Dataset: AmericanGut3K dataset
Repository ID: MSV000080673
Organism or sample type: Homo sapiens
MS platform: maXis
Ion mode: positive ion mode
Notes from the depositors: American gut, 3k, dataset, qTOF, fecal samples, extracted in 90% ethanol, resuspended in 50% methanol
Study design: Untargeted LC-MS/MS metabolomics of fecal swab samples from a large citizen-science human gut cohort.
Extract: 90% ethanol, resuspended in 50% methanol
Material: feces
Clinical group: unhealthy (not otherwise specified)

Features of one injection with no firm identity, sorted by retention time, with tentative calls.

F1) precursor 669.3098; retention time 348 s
669.3081/999 [precursor] 667.3295/51 611.2986/25 610.2889/60 609.2892/143 607.3013/24 [C30H48NaO11+ loss of CH2O3] 550.2778/29 549.2692/96 [C29H41O10+] 490.2438/17 489.2477/35 [C20H41O13+] 429.2316/31 [C18H37O11+] 345.2008/16 [C19H30NaO4+] 341.2169/22 [C15H33O8+] 287.1976/40 228.1813/39 227.1802/111 185.1285/21 177.1153/30 145.0997/20 [C11H13+] 133.0853/51 [C6H13O3+] 131.0834/33 95.0828/29
Result: Tentative composition C31H50NaO14+. Confidence 0.71.

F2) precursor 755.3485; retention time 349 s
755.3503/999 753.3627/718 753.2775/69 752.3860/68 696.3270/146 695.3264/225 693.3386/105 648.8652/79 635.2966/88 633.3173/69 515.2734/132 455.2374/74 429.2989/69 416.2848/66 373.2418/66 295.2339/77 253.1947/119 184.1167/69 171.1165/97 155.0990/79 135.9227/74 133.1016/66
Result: Precursor loses C2H4O2 to 695.3264. Fragments with one fitting formula: 171.1165 C13H15+, 133.1016 C10H13+.

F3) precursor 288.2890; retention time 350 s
288.2895/704 [precursor] 271.2806/142 270.2769/999 [C17H36NO+ loss of H2O] 269.2625/55 253.2678/82 253.2123/52 252.2604/153 252.1667/71 243.8499/55 240.2606/96 200.1146/87 169.9709/65 158.9673/55 123.1006/52 121.0150/74 110.1051/82 97.1006/52 [C7H13+] 81.0693/71 [C6H9+]
Result: Likely formula C17H37NO2 ([M+H]+, ion C17H38NO2+). Confidence 0.76.

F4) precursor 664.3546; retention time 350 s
664.3569/163 [precursor] 644.4128/119 609.2931/219 588.3019/125 [C28H46NO12+ loss of C3H8O2] 588.2563/119 587.3051/386 [C29H47O12+ loss of C2H7NO2] 546.2678/119 489.2394/159 407.2465/194 354.1917/117 353.1904/261 [C26H25O+] 348.2242/146 347.2221/165 333.2028/146 [C20H29O4+] 327.1905/144 287.2057/400 286.1570/108 [C21H20N+] 228.1788/231 227.1792/999 [C17H23+] 221.1377/129 [C10H21O5+] 171.1158/106 [C13H15+] 85.1008/111 [C6H13+]
Result: Tentative composition C31H54NO14+. Another ion of the same compound would help confirm this. Confidence 0.79.

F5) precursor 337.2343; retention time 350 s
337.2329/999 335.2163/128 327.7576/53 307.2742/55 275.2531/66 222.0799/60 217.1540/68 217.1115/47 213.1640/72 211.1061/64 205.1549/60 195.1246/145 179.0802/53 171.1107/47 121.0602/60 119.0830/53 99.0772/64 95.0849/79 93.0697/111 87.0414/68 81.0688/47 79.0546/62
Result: Tentative composition C20H33O4+. This scan alone may not settle the call.

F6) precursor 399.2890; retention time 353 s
399.2887/609 [precursor] 382.2796/220 381.2771/999 [C26H37O2+ loss of H2O] 364.2721/85 363.2664/200 [C26H35O+ loss of 2 H2O] 345.2555/65 [C26H33+ loss of 3 H2O] 311.2015/78 265.1910/68 239.1801/59 235.1465/55 209.1300/98 [C16H17+] 185.1308/96 [C14H17+] 173.1304/101 [C13H17+] 171.1159/58 [C13H15+] 170.1062/55 166.0536/60 159.1156/60 [C12H15+] 149.0945/115 [C10H13O+] 147.1151/76 [C11H15+] 135.1167/76 [C10H15+] 133.0996/96 [C10H13+] 119.0855/92 [C9H11+]
Result: Tentative composition C26H39O3+. Confidence 0.88.
Possible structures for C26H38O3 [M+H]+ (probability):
- C=C1CCC(C)(C(C)CC(=O)O)C12CCC1=C2CCC2C(C)(C)C(=O)CCC12C (0.06)
- C=C(C)CCC(C)C1CCC2C3C(=O)CC4CC(=O)CCC4(C)C3CC(=O)C12C (0.04)
- something else (0.90)

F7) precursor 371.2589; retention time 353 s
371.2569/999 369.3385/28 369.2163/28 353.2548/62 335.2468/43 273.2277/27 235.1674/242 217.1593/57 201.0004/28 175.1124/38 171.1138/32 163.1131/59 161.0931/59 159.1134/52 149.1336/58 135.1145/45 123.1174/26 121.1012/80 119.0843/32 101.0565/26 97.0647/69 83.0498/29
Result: Tentative composition C24H35O3+.

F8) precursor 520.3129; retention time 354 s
465.2495/207 463.2597/261 444.2637/439 443.2639/903 [C23H39O8+ loss of C2H7NO2] 441.2878/145 441.2550/174 439.7669/138 405.2325/223 383.2417/613 [C21H35O6+] 381.2651/149 323.2192/457 [C19H31O4+] 321.2412/161 [C20H33O3+] 264.2003/248 263.2003/290 [C17H27O2+] 203.1773/999 [C15H23+] 147.1130/653 133.0981/368 121.1011/138 [C9H13+] 119.0840/290 [C9H11+] 109.1020/163 91.0537/170 [C7H7+] 89.0582/225 [C4H9O2+]
Result: Tentative composition C25H46NO10+. This scan alone may not settle the call. Confidence 0.81.

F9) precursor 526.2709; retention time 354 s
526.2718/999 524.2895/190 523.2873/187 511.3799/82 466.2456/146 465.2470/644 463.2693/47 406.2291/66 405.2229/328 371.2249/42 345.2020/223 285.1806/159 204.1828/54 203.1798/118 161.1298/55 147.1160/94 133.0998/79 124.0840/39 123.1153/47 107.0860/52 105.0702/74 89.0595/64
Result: Precursor loses C2H4O2 to 466.2456. Fragments with one fitting formula: 147.1160 C11H15+, 107.0860 C8H11+, 105.0702 C8H9+, 89.0595 C4H9O2+.

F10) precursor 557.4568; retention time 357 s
557.4566/999 [precursor] 540.4505/57 539.4468/165 [C36H59O3+ loss of H2O] 522.4367/34 521.4365/97 [C36H57O2+ loss of 2 H2O] 415.3551/20 [C28H47O2+] 387.3231/18 [C26H43O2+] 317.2451/28 [C21H33O2+] 303.2307/28 [C20H31O2+] 279.2308/54 [C18H31O2+] 245.2287/18 201.1620/23 [C15H21+] 189.1632/20 [C14H21+] 187.1469/17 [C14H19+] 175.1470/28 [C13H19+] 161.1323/25 [C12H17+] 159.1150/19 [C12H15+] 147.1173/25 [C11H15+] 145.0999/24 [C11H13+] 133.1001/24 [C10H13+] 131.0844/25 [C10H11+] 119.0843/40 [C9H11+]
Result: Tentative composition C36H61O4+. Confidence 0.81.

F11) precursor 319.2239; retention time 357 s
319.2232/999 [precursor] 316.1983/8 303.2108/8 302.2184/26 301.2982/8 301.2120/205 [C18H30NaO2+ loss of H2O] 301.1507/7 272.2892/6 200.1658/9 193.1239/7 189.1206/8 178.1556/6 176.1505/8 175.0964/6 169.1000/6 129.1700/7 119.0829/7 117.0655/6 107.0511/7 98.9741/9 84.0781/6 81.0687/15 [C6H9+]
Result: Tentative composition C18H32NaO3+. Confidence 0.84.

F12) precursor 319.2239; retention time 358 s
319.2234/999 [precursor] 317.2050/15 315.9581/8 311.2152/8 302.2125/28 302.1799/9 301.2131/217 [C20H29O2+ loss of H2O] 301.0681/10 300.2915/10 299.2517/8 270.2597/11 261.1032/11 241.0965/7 237.1081/7 233.2235/7 229.1964/6 218.0470/13 204.9788/7 134.0792/5 121.0973/6 119.0846/15 [C9H11+] 95.0465/7
Result: Ion formula C20H31O3+; adduct and structure open. This scan alone may not settle the call. Confidence 0.95.

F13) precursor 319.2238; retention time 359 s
319.2233/999 [precursor] 317.2890/10 317.2079/15 303.2335/23 302.8980/9 302.2164/27 301.2141/274 [C20H29O2+ loss of H2O] 282.2726/14 261.1291/10 261.1013/22 252.2633/10 237.1060/12 231.0907/9 226.2451/9 224.9796/19 205.0607/11 199.1527/10 191.0409/10 171.1397/12 159.1156/9 149.1030/12 95.0885/19
Result: Ion formula C20H31O3+; adduct and structure open. This scan alone may not settle the call. Confidence 0.94.

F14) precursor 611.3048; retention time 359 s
611.3044/999 [precursor] 609.3254/194 552.2860/45 551.2823/162 549.2969/20 491.2614/156 489.2865/26 [C21H45O12+] 432.2415/34 431.2388/109 [C23H36NaO6+] 429.2600/26 372.2162/22 371.2188/43 [C21H32NaO4+] 320.2206/19 319.2232/559 301.2121/38 229.1932/62 173.1320/47 [C13H17+] 159.1183/25 147.1167/26 [C11H15+] 145.1023/21 121.1008/35 [C9H13+] 89.0587/20
Result: Tentative composition C29H48NaO12+. This scan alone may not settle the call. Confidence 0.83.

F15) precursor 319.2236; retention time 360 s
319.2225/999 [precursor] 317.2126/46 317.1694/27 317.1479/28 303.1236/33 302.2159/32 301.2141/389 [C20H29O2+ loss of H2O] 300.2859/63 282.2783/37 266.2545/31 255.2174/36 254.2705/50 241.1761/31 241.0987/26 239.2353/24 230.2454/27 217.1486/36 198.2220/33 170.0646/30 163.0780/25 161.0943/25 [C11H13O+] 117.0709/32
Result: Tentative composition C20H31O3+. This scan alone may not settle the call. Confidence 0.83.

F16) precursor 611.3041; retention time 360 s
611.3044/999 [precursor] 609.3247/131 608.3148/12 553.2889/20 552.2836/42 551.2817/161 549.3021/31 [C28H46NaO9+ loss of CH2O3] 492.2626/27 491.2614/109 432.2458/29 431.2411/60 [C23H36NaO6+] 372.2229/22 371.2200/39 [C21H32NaO4+] 319.2220/75 [C18H32NaO3+] 311.2052/15 [C14H31O7+] 229.1922/55 173.1326/25 [C13H17+] 147.1180/17 133.1015/23 [C10H13+] 131.0855/14 [C10H11+] 117.0687/17 [C9H9+] 93.0695/13 [C7H9+]
Result: Tentative composition C29H48NaO12+. This scan alone may not settle the call. Confidence 0.79.

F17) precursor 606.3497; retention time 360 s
604.4133/288 603.4076/980 551.2810/192 549.3046/339 530.3041/341 529.3036/999 491.2607/200 [C27H39O8+] 470.2785/156 469.2840/332 431.2453/209 [C18H39O11+] 409.2614/246 349.2373/246 [C21H33O4+] 289.2154/253 [C19H29O2+] 229.1931/574 [C17H25+] 187.1464/165 [C14H19+] 173.1321/247 [C13H17+] 159.1171/229 [C12H15+] 149.1307/181 [C11H17+] 145.1005/156 [C11H13+] 135.1158/255 [C10H15+] 131.0831/191 121.1010/154 [C9H13+]
Result: Tentative composition C29H52NO12+. This scan alone may not settle the call. Confidence 0.75.

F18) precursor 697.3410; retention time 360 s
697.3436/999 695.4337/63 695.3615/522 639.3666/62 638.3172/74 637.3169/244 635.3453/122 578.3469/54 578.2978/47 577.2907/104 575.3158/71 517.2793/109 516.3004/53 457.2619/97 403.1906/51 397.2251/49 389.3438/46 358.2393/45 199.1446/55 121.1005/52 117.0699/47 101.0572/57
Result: Precursor loses C2H4O2 to 637.3169, C6H12O6 to 517.2793. Fragments with one fitting formula: 121.1005 C9H13+, 117.0699 C9H9+.

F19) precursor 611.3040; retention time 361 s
611.3030/999 [precursor] 609.3286/111 608.3337/25 552.2849/43 551.2832/135 492.2686/29 491.2633/73 [C27H39O8+] 432.2362/12 431.2446/49 [C18H39O11+] 429.2539/14 371.2192/36 [C21H32NaO4+] 311.1968/12 230.1999/14 229.1952/33 [C17H25+] 187.1484/11 [C14H19+] 173.1324/25 [C13H17+] 159.1142/20 147.1151/22 [C11H15+] 145.0982/11 133.1009/13 [C10H13+] 133.0845/16 [C6H13O3+] 119.0844/13 [C9H11+]
Result: Likely formula C29H48O12 ([M+Na]+, ion C29H48NaO12+). This scan alone may not settle the call. Confidence 0.79.

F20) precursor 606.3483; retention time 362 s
604.4064/176 603.4077/519 551.2798/246 530.2944/293 [C26H44NO10+ loss of C3H8O2] 529.2994/768 [C27H45O10+ loss of C2H7NO2] 469.2867/336 409.2500/278 371.2244/189 [C16H35O9+] 349.2398/286 289.2143/442 [C19H29O2+] 229.1936/999 [C17H25+] 217.0587/191 174.1329/204 173.1312/363 [C13H17+] 159.1160/186 [C12H15+] 147.1162/236 [C11H15+] 145.0982/398 135.1181/229 133.1011/201 [C10H13+] 131.0869/209 119.0844/231 [C9H11+] 109.0996/211 [C8H13+]
Result: Tentative composition C29H52NO12+. This scan alone may not settle the call. Confidence 0.76.

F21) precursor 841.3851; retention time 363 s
841.3822/999 [precursor] 839.4317/102 838.4519/25 838.4055/24 837.4081/27 783.3640/23 [C40H52N6NaO9+ loss of CH2N2O] 782.3646/48 781.3704/131 760.3903/25 724.3600/22 721.3438/71 662.3221/22 661.3314/31 601.3031/33 541.2797/29 481.2561/28 399.2502/29 339.2354/31 280.2144/23 279.2132/54 209.1342/32 185.1322/33 [C14H17+]
Result: Tentative composition C41H54N8NaO10+. This scan alone may not settle the call. Confidence 0.73.

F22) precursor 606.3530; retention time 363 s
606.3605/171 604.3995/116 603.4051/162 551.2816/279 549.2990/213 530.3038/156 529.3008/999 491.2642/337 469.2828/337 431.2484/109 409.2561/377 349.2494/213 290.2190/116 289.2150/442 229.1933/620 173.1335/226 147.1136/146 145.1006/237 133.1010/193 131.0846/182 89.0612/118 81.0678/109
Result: Fragments with one fitting formula: 145.1006 C11H13+, 133.1010 C10H13+, 131.0846 C10H11+.
